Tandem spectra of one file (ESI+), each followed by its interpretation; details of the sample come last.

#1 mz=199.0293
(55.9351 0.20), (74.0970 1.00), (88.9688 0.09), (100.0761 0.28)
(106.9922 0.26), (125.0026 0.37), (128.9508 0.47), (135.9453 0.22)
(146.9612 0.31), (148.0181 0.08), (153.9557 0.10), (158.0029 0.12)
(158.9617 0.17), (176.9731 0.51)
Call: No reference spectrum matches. No formula scored well. tR 6.1 min.

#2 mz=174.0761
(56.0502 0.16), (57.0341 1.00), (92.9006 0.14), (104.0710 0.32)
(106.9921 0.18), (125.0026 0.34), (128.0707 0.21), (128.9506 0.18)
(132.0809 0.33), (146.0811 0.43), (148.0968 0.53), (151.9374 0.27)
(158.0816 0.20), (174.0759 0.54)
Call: Ion formula probably C7H12NO4+. tR 6.1 min.

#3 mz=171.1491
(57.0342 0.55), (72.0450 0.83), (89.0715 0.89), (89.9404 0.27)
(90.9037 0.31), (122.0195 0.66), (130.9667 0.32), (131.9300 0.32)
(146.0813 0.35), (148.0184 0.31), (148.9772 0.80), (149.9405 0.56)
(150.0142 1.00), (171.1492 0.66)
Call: Composition C9H19N2O+; not identified further. Much of the strong signal is not assigned to this ion. tR 6.1 min.

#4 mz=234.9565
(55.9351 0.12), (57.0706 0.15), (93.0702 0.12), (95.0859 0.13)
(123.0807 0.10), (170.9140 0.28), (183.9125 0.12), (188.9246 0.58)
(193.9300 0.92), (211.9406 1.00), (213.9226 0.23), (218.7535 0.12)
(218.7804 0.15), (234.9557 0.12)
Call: Likely iron adduct ion: FeC5H8N2O3Cl+. Confidence 0.69. tR 6.1 min.

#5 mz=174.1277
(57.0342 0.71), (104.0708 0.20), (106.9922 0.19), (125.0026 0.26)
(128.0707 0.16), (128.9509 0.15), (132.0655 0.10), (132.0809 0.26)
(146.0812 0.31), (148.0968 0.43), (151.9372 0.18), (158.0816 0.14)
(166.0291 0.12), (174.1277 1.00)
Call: Ion formula probably C12H16N+. Much of the strong signal is not assigned to this ion. tR 6.1 min.

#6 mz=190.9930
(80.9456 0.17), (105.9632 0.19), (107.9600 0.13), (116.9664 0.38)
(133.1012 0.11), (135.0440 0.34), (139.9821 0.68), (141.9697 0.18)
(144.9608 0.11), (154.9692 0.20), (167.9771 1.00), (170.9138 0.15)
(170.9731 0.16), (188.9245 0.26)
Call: Likely inorganic or metal-containing ion. Confidence 0.80. tR 6.1 min.

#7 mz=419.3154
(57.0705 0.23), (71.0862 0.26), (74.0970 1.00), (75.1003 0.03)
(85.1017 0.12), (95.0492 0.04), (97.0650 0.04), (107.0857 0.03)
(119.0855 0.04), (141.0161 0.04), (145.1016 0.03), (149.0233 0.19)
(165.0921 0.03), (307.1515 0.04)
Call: Likely formula C26H42O4 ([M+H]+, ion C26H43O4+). Much of the strong signal is not assigned to this ion. tR 6.1 min.

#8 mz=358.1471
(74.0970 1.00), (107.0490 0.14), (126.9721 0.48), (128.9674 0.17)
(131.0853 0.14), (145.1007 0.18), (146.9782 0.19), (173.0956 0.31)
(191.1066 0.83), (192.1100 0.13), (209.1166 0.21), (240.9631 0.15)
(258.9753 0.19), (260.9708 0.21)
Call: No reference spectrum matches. No formula scored well. Fragments with one fitting formula: 74.0970 C4H12N+. tR 6.1 min.

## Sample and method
Source given for the study: environmental samples
MS platform: Q Exactive HF
Preparation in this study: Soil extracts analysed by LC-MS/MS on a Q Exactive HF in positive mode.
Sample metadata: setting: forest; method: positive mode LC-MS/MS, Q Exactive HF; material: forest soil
Dataset: Tuebingen Forest Soil Meta-Metabolome
Accession: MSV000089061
